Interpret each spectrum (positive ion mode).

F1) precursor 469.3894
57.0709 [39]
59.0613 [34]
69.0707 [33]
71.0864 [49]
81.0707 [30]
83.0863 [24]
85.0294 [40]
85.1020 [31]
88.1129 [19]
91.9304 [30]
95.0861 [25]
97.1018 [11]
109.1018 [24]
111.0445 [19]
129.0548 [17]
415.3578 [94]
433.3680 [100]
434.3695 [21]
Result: Best ion formula, uncertain: C28H53O5+. A better scan would help confirm this. Confidence 0.60. Eluted at 6.2 min.
Peak assignments: 57.0709 C4H9+ | 69.0707 C5H9+ | 71.0864 C5H11+ | 81.0707 C6H9+ | 83.0863 C6H11+ | 85.0294 C4H5O2+ | 85.1020 C6H13+ | 95.0861 C7H11+ | 97.1018 C7H13+ | 109.1018 C8H13+ | 111.0445 C6H7O2+ | 129.0548 C6H9O3+ | 415.3578 C28H47O2+ loss of 3 H2O | 433.3680 C28H49O3+ loss of 2 H2O

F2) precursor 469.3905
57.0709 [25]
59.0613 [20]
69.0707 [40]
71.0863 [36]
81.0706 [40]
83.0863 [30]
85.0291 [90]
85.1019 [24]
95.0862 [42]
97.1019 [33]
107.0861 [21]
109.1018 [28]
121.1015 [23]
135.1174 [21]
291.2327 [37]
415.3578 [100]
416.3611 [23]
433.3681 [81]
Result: Best ion formula, uncertain: C28H53O5+. A better scan would help confirm this. Confidence 0.70. Eluted at 6.0 min.
Peak assignments: 57.0709 C4H9+ | 69.0707 C5H9+ | 71.0863 C5H11+ | 81.0706 C6H9+ | 83.0863 C6H11+ | 85.0291 C4H5O2+ | 85.1019 C6H13+ | 95.0862 C7H11+ | 97.1019 C7H13+ | 107.0861 C8H11+ | 109.1018 C8H13+ | 121.1015 C9H13+ | 135.1174 C10H15+ | 415.3578 C28H47O2+ loss of 3 H2O | 433.3681 C28H49O3+ loss of 2 H2O

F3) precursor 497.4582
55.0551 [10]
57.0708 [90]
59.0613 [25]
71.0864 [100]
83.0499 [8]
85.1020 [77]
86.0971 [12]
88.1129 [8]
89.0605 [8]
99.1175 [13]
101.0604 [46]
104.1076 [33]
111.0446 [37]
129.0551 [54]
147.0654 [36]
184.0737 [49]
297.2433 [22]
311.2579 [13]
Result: Fragments with one fitting formula: 104.1076 C5H14NO+, 99.1175 C7H15+, 89.0605 C4H9O2+, 88.1129 C5H14N+, 86.0971 C5H12N+, 85.1020 C6H13+, 71.0864 C5H11+, 59.0613 C2H7N2+, 57.0708 C4H9+, 55.0551 C4H7+. Often a marker: 104.1076 (choline); isomers are possible. Eluted at 5.9 min.

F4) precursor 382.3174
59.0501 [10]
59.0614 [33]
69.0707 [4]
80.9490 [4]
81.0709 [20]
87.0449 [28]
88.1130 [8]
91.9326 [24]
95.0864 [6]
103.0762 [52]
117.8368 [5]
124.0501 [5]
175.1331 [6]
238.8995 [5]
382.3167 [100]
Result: Fragments with one fitting formula: 95.0864 C7H11+, 88.1130 C5H14N+, 87.0449 C4H7O2+, 81.0709 C6H9+, 69.0707 C5H9+, 59.0614 C2H7N2+, 59.0501 C3H7O+. Ranked ion formulas (unconfirmed): C20H40N5O2+ (score 0.38, explains 72%). Eluted at 5.9 min.

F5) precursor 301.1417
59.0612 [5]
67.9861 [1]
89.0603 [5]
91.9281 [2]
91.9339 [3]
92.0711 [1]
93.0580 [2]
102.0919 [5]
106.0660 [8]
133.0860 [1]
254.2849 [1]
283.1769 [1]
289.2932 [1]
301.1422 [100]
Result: Fragments with one fitting formula: 106.0660 C7H8N+, 92.0711 C3H10NO2+, 89.0603 C4H9O2+, 59.0612 C2H7N2+. Often a marker: 89.0603 (polyethylene glycol unit); isomers are possible. Eluted at 6.1 min.

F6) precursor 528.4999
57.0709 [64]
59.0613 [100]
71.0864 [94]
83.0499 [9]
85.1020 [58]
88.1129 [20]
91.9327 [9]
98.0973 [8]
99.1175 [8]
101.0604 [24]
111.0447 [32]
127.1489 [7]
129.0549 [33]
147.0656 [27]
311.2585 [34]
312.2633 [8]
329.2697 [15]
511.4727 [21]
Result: Ion C32H66NO4+, likely [M+NH4]+ of C32H62O4; structure open. Confidence 0.90. Eluted at 6.0 min.
Chance of each structure for C32H62O4 [M+NH4]+: bis(11-methyldodecyl) hexanedioate, CC(C)CCCCCCCCCCOC(=O)CCCCC(=O)OCCCCCCCCCCC(C)C, p=16% | ditridecyl hexanedioate, CCCCCCCCCCCCCOC(=O)CCCCC(=O)OCCCCCCCCCCCCC, p=12% | not listed, p=72%
Peak assignments: 57.0709 C4H9+ | 71.0864 C5H11+ | 83.0499 C5H7O+ | 85.1020 C6H13+ | 99.1175 C7H15+ | 101.0604 C5H9O2+ | 111.0447 C6H7O2+ | 127.1489 C9H19+ | 129.0549 C6H9O3+ | 147.0656 C6H11O4+ | 329.2697 C19H37O4+ | 511.4727 C32H63O4+ loss of NH3

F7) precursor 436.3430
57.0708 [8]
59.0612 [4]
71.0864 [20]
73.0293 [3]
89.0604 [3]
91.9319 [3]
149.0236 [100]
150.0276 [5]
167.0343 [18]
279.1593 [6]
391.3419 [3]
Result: Ion C26H46NO4+, likely [M+NH4]+ of C26H42O4; structure open. Confidence 0.91. Eluted at 5.9 min.
Chance of each structure for C26H42O4 [M+NH4]+: Dinonyl phthalate, CCCCCCCCCOC(=O)c1ccccc1C(=O)OCCCCCCCCC, p=11% | Octyl decyl phthalate, CCCCCCCCCCOC(=O)c1ccccc1C(=O)OCCCCCCCC, p=5% | 1-O-heptyl 2-O-undecyl benzene-1,2-dicarboxylate, CCCCCCCCCCCOC(=O)c1ccccc1C(=O)OCCCCCCC, p=4% | bis(2-ethylheptyl) benzene-1,2-dicarboxylate, CCCCCC(CC)COC(=O)c1ccccc1C(=O)OCC(CC)CCCCC, p=3% | not listed, p=77%
Peak assignments: 57.0708 C4H9+ | 71.0864 C5H11+ | 149.0236 C8H5O3+ | 167.0343 C8H7O4+ | 279.1593 C16H23O4+

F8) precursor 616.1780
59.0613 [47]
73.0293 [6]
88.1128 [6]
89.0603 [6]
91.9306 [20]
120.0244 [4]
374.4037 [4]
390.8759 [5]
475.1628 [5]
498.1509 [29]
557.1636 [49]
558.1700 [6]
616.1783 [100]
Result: Fragments with one fitting formula: 89.0603 C4H9O2+, 88.1128 C5H14N+, 73.0293 C3H5O2+, 59.0613 C2H7N2+. Eluted at 6.0 min.

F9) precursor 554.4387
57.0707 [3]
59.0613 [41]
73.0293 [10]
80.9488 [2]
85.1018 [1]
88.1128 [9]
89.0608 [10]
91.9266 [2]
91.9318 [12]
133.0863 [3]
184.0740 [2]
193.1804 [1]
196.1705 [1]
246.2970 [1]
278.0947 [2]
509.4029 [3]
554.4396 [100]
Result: Fragments with one fitting formula: 89.0608 C4H9O2+, 88.1128 C5H14N+, 73.0293 C3H5O2+, 59.0613 C2H7N2+, 57.0707 C4H9+. Often a marker: 89.0608 (polyethylene glycol unit); isomers are possible. Eluted at 5.9 min.

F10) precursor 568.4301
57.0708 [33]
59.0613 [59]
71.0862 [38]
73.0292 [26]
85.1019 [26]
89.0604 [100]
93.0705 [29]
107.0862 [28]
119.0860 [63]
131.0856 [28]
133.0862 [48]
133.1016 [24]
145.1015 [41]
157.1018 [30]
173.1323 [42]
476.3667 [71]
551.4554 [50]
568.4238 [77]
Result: Fragments with one fitting formula: 157.1018 C12H13+, 145.1015 C11H13+, 133.1016 C10H13+, 119.0860 C9H11+, 107.0862 C8H11+, 93.0705 C7H9+, 89.0604 C4H9O2+, 85.1019 C6H13+, 73.0292 C3H5O2+, 71.0862 C5H11+, 59.0613 C2H7N2+, 57.0708 C4H9+. Often a marker: 89.0604 (polyethylene glycol unit); isomers are possible. Eluted at 6.2 min.

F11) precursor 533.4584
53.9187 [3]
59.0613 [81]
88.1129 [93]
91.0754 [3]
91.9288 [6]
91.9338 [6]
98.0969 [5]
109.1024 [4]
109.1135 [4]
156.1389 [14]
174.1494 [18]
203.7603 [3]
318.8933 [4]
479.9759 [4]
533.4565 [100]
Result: Fragments with one fitting formula: 98.0969 C6H12N+, 88.1129 C5H14N+, 59.0613 C2H7N2+. Eluted at 6.1 min.

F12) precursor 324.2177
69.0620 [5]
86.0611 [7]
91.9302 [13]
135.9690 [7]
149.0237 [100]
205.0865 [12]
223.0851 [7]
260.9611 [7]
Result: Ion C18H30NO4+, likely [M+NH4]+ of C18H26O4; structure open. Class: Benzene and substituted derivatives. Confidence 0.77. Eluted at 5.9 min.
Chance of each structure for C18H26O4 [M+NH4]+: Dipentyl phthalate, CCCCCOC(=O)c1ccccc1C(=O)OCCCCC, p=8% | 1-O-hexyl 2-O-(2-methylpropyl) benzene-1,2-dicarboxylate, CCCCCCOC(=O)c1ccccc1C(=O)OCC(C)C, p=3% | 1-O-butyl 2-O-hexyl benzene-1,2-dicarboxylate, CCCCCCOC(=O)c1ccccc1C(=O)OCCCC, p=3% | not listed, p=86%
Peak assignments: 149.0237 C8H5O3+

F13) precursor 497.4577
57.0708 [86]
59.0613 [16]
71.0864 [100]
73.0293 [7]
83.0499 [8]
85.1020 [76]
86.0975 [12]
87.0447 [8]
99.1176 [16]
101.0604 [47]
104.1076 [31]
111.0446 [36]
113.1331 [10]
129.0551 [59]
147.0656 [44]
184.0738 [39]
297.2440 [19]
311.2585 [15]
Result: Fragments with one fitting formula: 113.1331 C8H17+, 104.1076 C5H14NO+, 99.1176 C7H15+, 87.0447 C4H7O2+, 86.0975 C5H12N+, 85.1020 C6H13+, 73.0293 C3H5O2+, 71.0864 C5H11+, 59.0613 C2H7N2+, 57.0708 C4H9+. Often a marker: 104.1076 (choline); isomers are possible. Eluted at 6.1 min.

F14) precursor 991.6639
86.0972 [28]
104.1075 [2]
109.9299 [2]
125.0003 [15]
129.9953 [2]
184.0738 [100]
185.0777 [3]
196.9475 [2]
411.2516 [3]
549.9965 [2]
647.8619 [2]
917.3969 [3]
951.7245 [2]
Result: Best ion formula, uncertain: C48H101N2O14P2+. Confidence 0.73. Eluted at 6.2 min.
Peak assignments: 86.0972 C5H12N+ | 125.0003 C2H6O4P+

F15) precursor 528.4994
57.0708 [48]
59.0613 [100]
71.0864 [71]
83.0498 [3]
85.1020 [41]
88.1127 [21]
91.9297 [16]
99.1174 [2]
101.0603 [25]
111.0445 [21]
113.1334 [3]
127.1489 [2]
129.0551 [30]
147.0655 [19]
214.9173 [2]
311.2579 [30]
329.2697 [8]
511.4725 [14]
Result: The ion is C32H66NO4+. Confidence 0.95. Eluted at 6.1 min.
Peak assignments: 57.0708 C4H9+ | 71.0864 C5H11+ | 85.1020 C6H13+ | 101.0603 C5H9O2+ | 111.0445 C6H7O2+ | 129.0551 C6H9O3+ | 147.0655 C6H11O4+ | 329.2697 C19H37O4+ | 511.4725 C32H63O4+ loss of NH3

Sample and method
Source: Homo sapiens
Acquired on: Q-Exactive
Preparation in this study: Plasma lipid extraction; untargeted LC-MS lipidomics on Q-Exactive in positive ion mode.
Material: plasma
Method: positive mode LC-MS, Q-Exactive
Clinical group: early-stage lung cancer
Project: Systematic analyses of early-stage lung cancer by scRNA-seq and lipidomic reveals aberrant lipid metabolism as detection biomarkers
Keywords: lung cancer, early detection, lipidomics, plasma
